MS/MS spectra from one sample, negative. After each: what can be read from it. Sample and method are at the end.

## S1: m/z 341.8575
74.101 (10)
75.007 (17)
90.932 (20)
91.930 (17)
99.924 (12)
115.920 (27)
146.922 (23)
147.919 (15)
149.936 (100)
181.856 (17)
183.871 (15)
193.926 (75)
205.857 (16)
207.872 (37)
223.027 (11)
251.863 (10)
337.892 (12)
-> Reads as inorganic or metal-containing ion. RT 7.4 min. CE 21.5.

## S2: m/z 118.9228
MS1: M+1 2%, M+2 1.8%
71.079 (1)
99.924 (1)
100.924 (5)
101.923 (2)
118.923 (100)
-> Reads as inorganic or metal-containing ion. RT 7.4 min. CE 21.5.

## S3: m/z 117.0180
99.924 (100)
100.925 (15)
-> Reads as inorganic or metal-containing ion. A better scan would help confirm this. The spectrum may be mixed. RT 7.4 min. CE 21.5.

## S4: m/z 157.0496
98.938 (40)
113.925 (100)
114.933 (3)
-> Reads as inorganic or metal-containing ion. The spectrum may be mixed. RT 7.4 min. CE 21.5.

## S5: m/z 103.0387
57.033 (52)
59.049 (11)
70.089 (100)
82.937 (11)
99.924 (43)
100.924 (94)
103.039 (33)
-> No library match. Formula: undetermined. Mass differences fit CH2O2 to 57.033. The spectrum may be mixed. RT 7.3 min. CE 21.5.

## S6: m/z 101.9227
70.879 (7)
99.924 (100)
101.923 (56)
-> Reads as inorganic or metal-containing ion. The spectrum may be mixed. RT 7.3 min. CE 21.5.

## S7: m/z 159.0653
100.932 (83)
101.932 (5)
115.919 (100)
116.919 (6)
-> Reads as inorganic or metal-containing ion. The spectrum may be mixed. RT 7.4 min. CE 21.5.

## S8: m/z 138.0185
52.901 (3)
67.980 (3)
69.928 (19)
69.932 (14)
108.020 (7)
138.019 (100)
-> Reads as inorganic or metal-containing ion. RT 7.3 min. CE 21.5.

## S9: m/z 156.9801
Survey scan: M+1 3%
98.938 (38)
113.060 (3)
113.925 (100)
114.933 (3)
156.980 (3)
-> Reads as inorganic or metal-containing ion. RT 7.4 min. CE 21.5.

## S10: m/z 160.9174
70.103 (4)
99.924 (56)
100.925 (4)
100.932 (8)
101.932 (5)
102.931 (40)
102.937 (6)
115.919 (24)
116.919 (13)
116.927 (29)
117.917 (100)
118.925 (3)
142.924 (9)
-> Reads as inorganic or metal-containing ion. The spectrum may be mixed. RT 7.3 min. CE 21.5.

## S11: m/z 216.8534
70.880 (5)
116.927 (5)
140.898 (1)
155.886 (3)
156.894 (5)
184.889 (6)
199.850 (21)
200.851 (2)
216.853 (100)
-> Reads as inorganic or metal-containing ion. RT 7.3 min. CE 21.5.

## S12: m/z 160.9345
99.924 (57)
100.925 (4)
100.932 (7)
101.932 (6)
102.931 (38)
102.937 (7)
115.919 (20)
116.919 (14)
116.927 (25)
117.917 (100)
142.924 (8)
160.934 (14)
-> Reads as inorganic or metal-containing ion. The spectrum may be mixed. RT 7.3 min. CE 21.5.

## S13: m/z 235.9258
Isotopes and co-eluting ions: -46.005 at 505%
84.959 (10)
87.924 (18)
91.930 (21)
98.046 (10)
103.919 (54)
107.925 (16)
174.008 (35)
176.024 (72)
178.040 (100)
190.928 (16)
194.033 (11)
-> Reads as inorganic or metal-containing ion. A better scan would help confirm this. RT 7.4 min. CE 21.5.

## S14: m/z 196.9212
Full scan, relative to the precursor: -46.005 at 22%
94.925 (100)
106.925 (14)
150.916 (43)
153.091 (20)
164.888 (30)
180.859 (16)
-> Reads as inorganic or metal-containing ion. RT 7.4 min. CE 21.5.

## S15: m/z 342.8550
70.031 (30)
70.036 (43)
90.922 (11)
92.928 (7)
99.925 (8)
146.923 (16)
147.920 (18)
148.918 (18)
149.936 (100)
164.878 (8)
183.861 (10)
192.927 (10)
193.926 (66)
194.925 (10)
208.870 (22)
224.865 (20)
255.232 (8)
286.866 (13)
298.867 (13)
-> Reads as inorganic or metal-containing ion. RT 7.4 min. CE 21.5.

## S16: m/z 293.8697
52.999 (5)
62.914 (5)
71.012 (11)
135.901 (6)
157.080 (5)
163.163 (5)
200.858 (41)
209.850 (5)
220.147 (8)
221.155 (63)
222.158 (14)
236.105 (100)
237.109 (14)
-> Reads as inorganic or metal-containing ion. The spectrum may be mixed. RT 7.4 min. CE 21.5.

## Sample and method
Organism: Solanum lycopersicum
Acquired on: Thermo Q Exactive Plus Orbitrap
Study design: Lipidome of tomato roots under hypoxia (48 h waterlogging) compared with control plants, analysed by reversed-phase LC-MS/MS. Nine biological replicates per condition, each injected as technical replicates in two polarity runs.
Material: roots
Strain: Moneymaker
Extract: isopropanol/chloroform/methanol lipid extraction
Method: C30 reversed phase, negative mode
Treatment: control (no waterlogging)
Data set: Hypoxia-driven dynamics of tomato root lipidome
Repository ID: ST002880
